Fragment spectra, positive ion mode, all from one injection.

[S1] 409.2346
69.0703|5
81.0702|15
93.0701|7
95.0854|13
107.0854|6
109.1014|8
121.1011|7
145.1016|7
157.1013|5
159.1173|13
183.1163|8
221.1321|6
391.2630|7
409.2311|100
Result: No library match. Formula candidates: C19H38O7P+, score 0.50. Low-mass fragments fit 159.1173 C12H15+, 157.1013 C12H13+, 145.1016 C11H13+, 121.1011 C9H13+, 109.1014 C8H13+, 107.0854 C8H11+, 95.0854 C7H11+, 93.0701 C7H9+, 81.0702 C6H9+, 69.0703 C5H9+. Observed at 4.8 min.

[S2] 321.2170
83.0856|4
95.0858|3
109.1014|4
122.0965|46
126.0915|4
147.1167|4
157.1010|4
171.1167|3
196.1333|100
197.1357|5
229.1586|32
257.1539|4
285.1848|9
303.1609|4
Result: Ion C18H29N2O3+, likely [M+H]+ of C18H28N2O3; structure open. This scan alone may not settle the call. Observed at 4.9 min.
Fragment ions: 83.0856 = C6H11+; 122.0965 = C8H12N+; 196.1333 = C11H18NO2+; 229.1586 = C16H21O+; 257.1539 = C17H21O2+

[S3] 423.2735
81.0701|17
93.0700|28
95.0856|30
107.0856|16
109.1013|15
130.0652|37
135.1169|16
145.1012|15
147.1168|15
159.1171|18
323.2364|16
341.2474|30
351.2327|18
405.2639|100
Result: Ion C24H39O6+, likely [M+H]+ of C24H38O6; structure open. This scan alone may not settle the call. Observed at 4.9 min.
Fragment ions: 81.0701 = C6H9+; 93.0700 = C7H9+; 95.0856 = C7H11+; 107.0856 = C8H11+; 109.1013 = C8H13+; 135.1169 = C10H15+; 145.1012 = C11H13+; 147.1168 = C11H15+; 159.1171 = C12H15+; 323.2364 = C23H31O+; 341.2474 = C23H33O2+; 351.2327 = C24H31O2+; 405.2639 = C24H37O5+

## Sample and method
Source: Rattus norvegicus
MS platform: Q Exactive
Preparation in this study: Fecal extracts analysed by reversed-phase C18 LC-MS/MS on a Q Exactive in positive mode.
Sample: treatment: control diet; setting: chronic disruption of rhythms; material: feces
Study: ONR Primary - Rat - fecal
MassIVE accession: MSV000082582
